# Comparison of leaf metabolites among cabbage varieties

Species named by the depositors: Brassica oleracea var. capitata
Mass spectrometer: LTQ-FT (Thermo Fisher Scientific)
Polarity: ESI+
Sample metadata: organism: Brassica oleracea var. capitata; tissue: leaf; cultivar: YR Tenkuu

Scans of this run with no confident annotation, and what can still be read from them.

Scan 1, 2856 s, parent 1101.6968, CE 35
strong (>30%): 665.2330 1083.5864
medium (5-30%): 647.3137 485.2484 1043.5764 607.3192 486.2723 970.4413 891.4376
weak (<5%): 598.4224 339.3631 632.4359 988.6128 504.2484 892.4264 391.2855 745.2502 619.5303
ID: [M+H]+ of C60H92N8O11; a weak lead is Aureobasidin A, CCC(C)C1NC(=O)C2CCCN2C(=O)C(Cc2ccccc2)N(C)C(=O)C(Cc2ccccc2)NC(=O)C(C(C)C)N(C)C(=O)C(C(C)CC)OC(=O)C(C(C)(C)O)N(C)C(=O)C(CC(C)C)NC(=O)C(C(C)C)N(C)C1=O or something close to it. This scan alone may not settle the call.
Ranked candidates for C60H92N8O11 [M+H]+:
- Aureobasidin A, CCC(C)C1NC(=O)C2CCCN2C(=O)C(Cc2ccccc2)N(C)C(=O)C(Cc2ccccc2)NC(=O)C(C(C)C)N(C)C(=O)C(C(C)CC)OC(=O)C(C(C)(C)O)N(C)C(=O)C(CC(C)C)NC(=O)C(C(C)C)N(C)C1=O 0.52
- CCC(C)C1OC(=O)C(C(C)(C)O)N(C)C(=O)C(CC(C)C)NC(=O)C(C(C)C)N(C)C(=O)C(CC(C)C)NC(=O)C2CCCN2C(=O)C(Cc2ccccc2)N(C)C(=O)C(Cc2ccccc2)NC(=O)C(C(C)C)N(C)C1=O 0.08
- CCC(C)C1NC(=O)C2CCCN2C(=O)C(Cc2ccccc2)N(C)C(=O)C(Cc2ccccc2)NC(=O)C(C(C)C)N(C)C(=O)C(C(C)CC)OC(=O)C(C(O)CC)N(C)C(=O)C(CC(C)C)NC(=O)C(C(C)C)N(C)C1=O 0.05
- CCC(C)C1N=C(O)C2CCCN2C(=O)C(C(O)c2ccccc2)N(C)C(=O)C(Cc2ccccc2)N=C(O)C(C(C)C)N(C)C(=O)C(C(C)CC)OC(=O)C(C(C)C)N(C)C(=O)C(CC(C)C)N=C(O)C(C(C)C)N(C)C1=O 0.04
- CCC(C)C1NC(=O)C2CCCN2C(=O)C(Cc2ccccc2)N(C)C(=O)C(Cc2ccccc2)NC(=O)C(C(C)C)N(C)C(=O)C(C(C)CC)OC(=O)C(C(C)CO)N(C)C(=O)C(CC(C)C)NC(=O)C(C(C)C)N(C)C1=O 0.03
- not listed 0.28
Annotated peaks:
- 665.2330 = C30H33N8O10+
- 339.3631 = C23H47O+

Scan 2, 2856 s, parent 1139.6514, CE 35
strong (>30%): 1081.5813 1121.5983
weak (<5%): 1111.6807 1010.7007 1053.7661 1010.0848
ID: Likely Aureobasidin A, CCC(C)C1NC(=O)C2CCCN2C(=O)C(Cc2ccccc2)N(C)C(=O)C(Cc2ccccc2)NC(=O)C(C(C)C)N(C)C(=O)C(C(C)CC)OC(=O)C(C(C)(C)O)N(C)C(=O)C(CC(C)C)NC(=O)C(C(C)C)N(C)C1=O or a close isomer (C60H92N8O11, [M+K]+). This ion alone may not settle the call.
Annotated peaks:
- 1081.5813 = C56H82KN8O11+ (loss of C4H10)

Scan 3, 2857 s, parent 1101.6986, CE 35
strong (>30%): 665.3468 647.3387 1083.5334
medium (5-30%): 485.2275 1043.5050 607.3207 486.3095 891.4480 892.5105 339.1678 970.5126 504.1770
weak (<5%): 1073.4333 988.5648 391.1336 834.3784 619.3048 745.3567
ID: [M+H]+ of C60H92N8O11; a weak lead is Aureobasidin A, CCC(C)C1NC(=O)C2CCCN2C(=O)C(Cc2ccccc2)N(C)C(=O)C(Cc2ccccc2)NC(=O)C(C(C)C)N(C)C(=O)C(C(C)CC)OC(=O)C(C(C)(C)O)N(C)C(=O)C(CC(C)C)NC(=O)C(C(C)C)N(C)C1=O or something close to it. This scan alone may not settle the call.
Ranked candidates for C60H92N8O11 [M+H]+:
- Aureobasidin A, CCC(C)C1NC(=O)C2CCCN2C(=O)C(Cc2ccccc2)N(C)C(=O)C(Cc2ccccc2)NC(=O)C(C(C)C)N(C)C(=O)C(C(C)CC)OC(=O)C(C(C)(C)O)N(C)C(=O)C(CC(C)C)NC(=O)C(C(C)C)N(C)C1=O 0.52
- CCC(C)C1OC(=O)C(C(C)(C)O)N(C)C(=O)C(CC(C)C)NC(=O)C(C(C)C)N(C)C(=O)C(CC(C)C)NC(=O)C2CCCN2C(=O)C(Cc2ccccc2)N(C)C(=O)C(Cc2ccccc2)NC(=O)C(C(C)C)N(C)C1=O 0.08
- CCC(C)C1NC(=O)C2CCCN2C(=O)C(Cc2ccccc2)N(C)C(=O)C(Cc2ccccc2)NC(=O)C(C(C)C)N(C)C(=O)C(C(C)CC)OC(=O)C(C(O)CC)N(C)C(=O)C(CC(C)C)NC(=O)C(C(C)C)N(C)C1=O 0.05
- CCC(C)C1N=C(O)C2CCCN2C(=O)C(C(O)c2ccccc2)N(C)C(=O)C(Cc2ccccc2)N=C(O)C(C(C)C)N(C)C(=O)C(C(C)CC)OC(=O)C(C(C)C)N(C)C(=O)C(CC(C)C)N=C(O)C(C(C)C)N(C)C1=O 0.04
- CCC(C)C1NC(=O)C2CCCN2C(=O)C(Cc2ccccc2)N(C)C(=O)C(Cc2ccccc2)NC(=O)C(C(C)C)N(C)C(=O)C(C(C)CC)OC(=O)C(C(C)CO)N(C)C(=O)C(CC(C)C)NC(=O)C(C(C)C)N(C)C1=O 0.03
- not listed 0.28

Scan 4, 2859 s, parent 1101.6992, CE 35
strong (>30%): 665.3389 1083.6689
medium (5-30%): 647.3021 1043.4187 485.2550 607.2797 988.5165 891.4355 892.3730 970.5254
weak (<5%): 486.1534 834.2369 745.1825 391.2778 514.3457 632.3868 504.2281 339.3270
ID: [M+H]+ of C60H92N8O11; a weak lead is Aureobasidin A, CCC(C)C1NC(=O)C2CCCN2C(=O)C(Cc2ccccc2)N(C)C(=O)C(Cc2ccccc2)NC(=O)C(C(C)C)N(C)C(=O)C(C(C)CC)OC(=O)C(C(C)(C)O)N(C)C(=O)C(CC(C)C)NC(=O)C(C(C)C)N(C)C1=O or something close to it. This scan alone may not settle the call.
Ranked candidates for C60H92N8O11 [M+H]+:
- Aureobasidin A, CCC(C)C1NC(=O)C2CCCN2C(=O)C(Cc2ccccc2)N(C)C(=O)C(Cc2ccccc2)NC(=O)C(C(C)C)N(C)C(=O)C(C(C)CC)OC(=O)C(C(C)(C)O)N(C)C(=O)C(CC(C)C)NC(=O)C(C(C)C)N(C)C1=O 0.52
- CCC(C)C1OC(=O)C(C(C)(C)O)N(C)C(=O)C(CC(C)C)NC(=O)C(C(C)C)N(C)C(=O)C(CC(C)C)NC(=O)C2CCCN2C(=O)C(Cc2ccccc2)N(C)C(=O)C(Cc2ccccc2)NC(=O)C(C(C)C)N(C)C1=O 0.03
- not listed 0.45

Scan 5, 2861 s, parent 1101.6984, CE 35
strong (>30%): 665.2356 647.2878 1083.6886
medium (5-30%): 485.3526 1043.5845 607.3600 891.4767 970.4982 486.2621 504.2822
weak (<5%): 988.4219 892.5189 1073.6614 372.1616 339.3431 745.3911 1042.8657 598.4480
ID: [M+H]+ of C60H92N8O11; a weak lead is Aureobasidin A, CCC(C)C1NC(=O)C2CCCN2C(=O)C(Cc2ccccc2)N(C)C(=O)C(Cc2ccccc2)NC(=O)C(C(C)C)N(C)C(=O)C(C(C)CC)OC(=O)C(C(C)(C)O)N(C)C(=O)C(CC(C)C)NC(=O)C(C(C)C)N(C)C1=O or something close to it. This scan alone may not settle the call.
Ranked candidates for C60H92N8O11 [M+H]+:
- Aureobasidin A, CCC(C)C1NC(=O)C2CCCN2C(=O)C(Cc2ccccc2)N(C)C(=O)C(Cc2ccccc2)NC(=O)C(C(C)C)N(C)C(=O)C(C(C)CC)OC(=O)C(C(C)(C)O)N(C)C(=O)C(CC(C)C)NC(=O)C(C(C)C)N(C)C1=O 0.52
- CCC(C)C1OC(=O)C(C(C)(C)O)N(C)C(=O)C(CC(C)C)NC(=O)C(C(C)C)N(C)C(=O)C(CC(C)C)NC(=O)C2CCCN2C(=O)C(Cc2ccccc2)N(C)C(=O)C(Cc2ccccc2)NC(=O)C(C(C)C)N(C)C1=O 0.03
- not listed 0.45
Annotated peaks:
- 1083.6886 = C60H91N8O10+ (loss of H2O)
- 1073.6614 = C58H89N8O11+ (loss of C2H4)
- 892.5189 = C47H70N7O10+
- 665.2356 = C30H33N8O10+

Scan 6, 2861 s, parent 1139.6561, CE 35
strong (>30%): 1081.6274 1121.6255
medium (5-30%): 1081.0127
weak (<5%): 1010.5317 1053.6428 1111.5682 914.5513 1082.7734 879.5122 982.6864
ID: Ion formula probably C60H92KN8O11+. This ion alone may not settle the call.

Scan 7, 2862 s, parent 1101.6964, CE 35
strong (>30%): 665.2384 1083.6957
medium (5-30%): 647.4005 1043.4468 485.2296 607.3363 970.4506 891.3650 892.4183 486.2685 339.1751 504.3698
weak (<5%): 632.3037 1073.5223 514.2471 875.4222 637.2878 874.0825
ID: [M+H]+ of C60H92N8O11; a weak lead is Aureobasidin A, CCC(C)C1NC(=O)C2CCCN2C(=O)C(Cc2ccccc2)N(C)C(=O)C(Cc2ccccc2)NC(=O)C(C(C)C)N(C)C(=O)C(C(C)CC)OC(=O)C(C(C)(C)O)N(C)C(=O)C(CC(C)C)NC(=O)C(C(C)C)N(C)C1=O or something close to it. This scan alone may not settle the call.
Ranked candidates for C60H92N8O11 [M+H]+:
- Aureobasidin A, CCC(C)C1NC(=O)C2CCCN2C(=O)C(Cc2ccccc2)N(C)C(=O)C(Cc2ccccc2)NC(=O)C(C(C)C)N(C)C(=O)C(C(C)CC)OC(=O)C(C(C)(C)O)N(C)C(=O)C(CC(C)C)NC(=O)C(C(C)C)N(C)C1=O 0.52
- CCC(C)C1OC(=O)C(C(C)(C)O)N(C)C(=O)C(CC(C)C)NC(=O)C(C(C)C)N(C)C(=O)C(CC(C)C)NC(=O)C2CCCN2C(=O)C(Cc2ccccc2)N(C)C(=O)C(Cc2ccccc2)NC(=O)C(C(C)C)N(C)C1=O 0.03
- not listed 0.45
Annotated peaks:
- 1083.6957 = C60H91N8O10+ (loss of H2O)

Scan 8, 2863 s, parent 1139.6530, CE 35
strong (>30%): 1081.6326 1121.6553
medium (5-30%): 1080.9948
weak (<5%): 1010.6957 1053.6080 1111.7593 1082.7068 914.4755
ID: [M+K]+ of C60H92N8O11; a weak lead is Aureobasidin A, CCC(C)C1NC(=O)C2CCCN2C(=O)C(Cc2ccccc2)N(C)C(=O)C(Cc2ccccc2)NC(=O)C(C(C)C)N(C)C(=O)C(C(C)CC)OC(=O)C(C(C)(C)O)N(C)C(=O)C(CC(C)C)NC(=O)C(C(C)C)N(C)C1=O or something close to it. This ion alone may not settle the call.
